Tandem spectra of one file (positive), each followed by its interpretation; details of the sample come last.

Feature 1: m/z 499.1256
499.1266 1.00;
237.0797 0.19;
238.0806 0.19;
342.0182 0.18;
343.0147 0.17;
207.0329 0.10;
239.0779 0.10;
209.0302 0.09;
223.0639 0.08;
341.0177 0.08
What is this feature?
Likely metal adduct ion. (p = 0.62). Eluted at 12.4 min.

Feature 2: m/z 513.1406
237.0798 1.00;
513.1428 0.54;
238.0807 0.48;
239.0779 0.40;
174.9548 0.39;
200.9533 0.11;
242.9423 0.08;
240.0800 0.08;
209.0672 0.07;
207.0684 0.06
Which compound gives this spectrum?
Candidate ion formulas, none certain: C23H29O11S+ (100% of fragment height). Eluted at 13.0 min.

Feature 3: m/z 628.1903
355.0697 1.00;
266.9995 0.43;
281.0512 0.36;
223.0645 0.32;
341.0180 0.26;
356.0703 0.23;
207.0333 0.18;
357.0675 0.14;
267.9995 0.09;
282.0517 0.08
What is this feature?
Unassigned. Eluted at 12.6 min.

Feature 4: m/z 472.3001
472.3027 1.00 <C26H43NNaO5+ precursor>;
397.2710 0.13 <C24H38NaO3+ (C2H5NO2 lost)>;
454.2945 0.09 <C26H41NNaO4+ (H2O lost)>;
398.2778 0.06;
455.2965 0.06
What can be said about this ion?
[M+Na]+ of C26H43NO5; best candidate, uncertain: glycodeoxycholic acid, CC(CCC(=O)NCC(=O)O)C1CCC2C3CCC4CC(O)CCC4(C)C3CC(O)C12C. (p = 0.68). Eluted at 10.8 min.
Structure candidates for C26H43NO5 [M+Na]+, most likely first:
- 68% glycodeoxycholic acid, CC(CCC(=O)NCC(=O)O)C1CCC2C3CCC4CC(O)CCC4(C)C3CC(O)C12C
- 4% Glycoursodeoxycholic acid, CC(CCC(=O)NCC(=O)O)C1CCC2C3C(O)CC4CC(O)CCC4(C)C3CCC12C
- 4% Glycohyodeoxycholic acid, CC(CCC(=O)NCC(=O)O)C1CCC2C3CC(O)C4CC(O)CCC4(C)C3CCC12C
- 24% not listed

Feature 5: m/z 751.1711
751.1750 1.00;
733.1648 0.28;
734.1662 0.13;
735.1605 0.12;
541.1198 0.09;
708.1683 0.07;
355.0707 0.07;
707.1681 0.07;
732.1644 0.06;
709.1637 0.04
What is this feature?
Neutral losses: H2O to 733.1648, C2H2O to 709.1637, HNCO to 708.1683. Eluted at 12.9 min.

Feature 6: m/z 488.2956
488.2971 1.00 <C26H43NNaO6+ precursor>;
470.2866 0.11 <C26H41NNaO5+ (H2O lost)>;
413.2652 0.08 <C24H38NaO4+ (C2H5NO2 lost)>;
414.2675 0.03;
471.2893 0.03;
430.2915 0.01;
452.2746 0.01;
395.2525 0.01 <C24H36NaO3+ (C2H7NO3 lost)>;
415.2717 0.01
Which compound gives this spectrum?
[M+Na]+ of C26H43NO6; probably glycocholic acid, CC(CCC(=O)NCC(=O)O)C1CCC2C3C(O)CC4CC(O)CCC4(C)C3CC(O)C12C or a near isomer. Class: Steroids and steroid derivatives. (p = 0.81). Eluted at 9.9 min.
Structure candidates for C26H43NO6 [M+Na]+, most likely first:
- 39% glycocholic acid, CC(CCC(=O)NCC(=O)O)C1CCC2C3C(O)CC4CC(O)CCC4(C)C3CC(O)C12C
- 11% CC(CCC(=O)NCC(=O)O)C1CCC2C3CC(O)C4CC(O)CCC4(C)C3CC(O)C12C
- 5% CC(CCC(=O)NCC(=O)O)C1CCC2C3(O)CCC4CC(O)CCC4(C)C3CC(O)C12C
- 45% not listed

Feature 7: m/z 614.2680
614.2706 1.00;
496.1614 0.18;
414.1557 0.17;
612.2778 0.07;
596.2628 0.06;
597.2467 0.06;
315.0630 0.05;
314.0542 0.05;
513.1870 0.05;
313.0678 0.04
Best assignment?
Neutral losses: NH3 to 597.2467, H2O to 596.2628. Eluted at 2.2 min.

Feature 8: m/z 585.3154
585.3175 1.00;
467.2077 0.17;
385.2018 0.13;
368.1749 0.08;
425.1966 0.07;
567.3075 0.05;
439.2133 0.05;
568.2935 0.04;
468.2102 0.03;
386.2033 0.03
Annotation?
Neutral losses: NH3 to 568.2935, H2O to 567.3075. Candidate ion formulas, none certain: C32H45N2O8+ (100% of fragment height). Eluted at 2.2 min.

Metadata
Species: Streptomyces
MS platform: Bruker maXis ESI Quadrupole TOF
Material: agar culture extract
Extract: methanol, solid phase extraction
Medium: YPM agar
Accession: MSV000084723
